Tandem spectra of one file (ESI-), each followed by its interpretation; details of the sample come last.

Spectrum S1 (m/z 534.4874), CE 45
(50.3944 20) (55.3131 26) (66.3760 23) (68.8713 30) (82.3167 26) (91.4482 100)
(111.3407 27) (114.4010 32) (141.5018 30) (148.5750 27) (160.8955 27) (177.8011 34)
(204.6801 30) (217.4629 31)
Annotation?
Ion formula C34H64NO3-; adduct and structure open. This scan alone may not settle the call. Some main peaks are unassigned, so the spectrum may be mixed. Retention 5.6 min.

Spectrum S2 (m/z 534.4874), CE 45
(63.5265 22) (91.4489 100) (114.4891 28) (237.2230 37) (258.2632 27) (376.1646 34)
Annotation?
Ion formula probably C34H64NO3-. Some main peaks are unassigned, so the spectrum may be mixed. Retention 6.0 min.

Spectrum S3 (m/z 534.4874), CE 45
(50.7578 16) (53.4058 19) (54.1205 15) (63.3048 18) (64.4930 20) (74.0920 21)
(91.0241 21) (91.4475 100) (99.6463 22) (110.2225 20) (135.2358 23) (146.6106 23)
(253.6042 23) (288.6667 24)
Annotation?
Ion formula probably C34H64NO3-. This scan alone may not settle the call. Some main peaks are unassigned, so the spectrum may be mixed. Retention 6.1 min.

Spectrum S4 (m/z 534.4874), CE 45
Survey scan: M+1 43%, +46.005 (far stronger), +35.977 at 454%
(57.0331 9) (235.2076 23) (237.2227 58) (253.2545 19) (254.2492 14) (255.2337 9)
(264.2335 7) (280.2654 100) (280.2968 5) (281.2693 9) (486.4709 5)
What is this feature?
Tentatively the lipid Cer 34:2;O2 (C34H65NO3, [M-H]-). Retention 5.7 min.
Fragment ions: m/z 280.2654 C18H34NO-; m/z 264.2335 C17H30NO-; m/z 255.2337 C16H31O2-; m/z 254.2492 C16H32NO-; m/z 253.2545 C17H33O-; m/z 237.2227 C16H29O-

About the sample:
Organism: Homo sapiens
Instrument: Thermo LTQ XL
Preparation in this study: Tissue homogenized in 80% methanol, then dichloromethane/methanol (3:1) for lipids; dried extract. UPLC on C18 (50 x 2.1 mm, 1.7 um) with HRMS on Thermo LTQ XL, positive and negative modes.
Sample: material: lung tissue; chromatography: Reversed phase; ACQUITY UPLC BEH C18 (50 x 2.1mm,1.7um)
Title: Tissue Lipidomic Profiling for Detection of Non-Small Cell Lung Cancer
Accession: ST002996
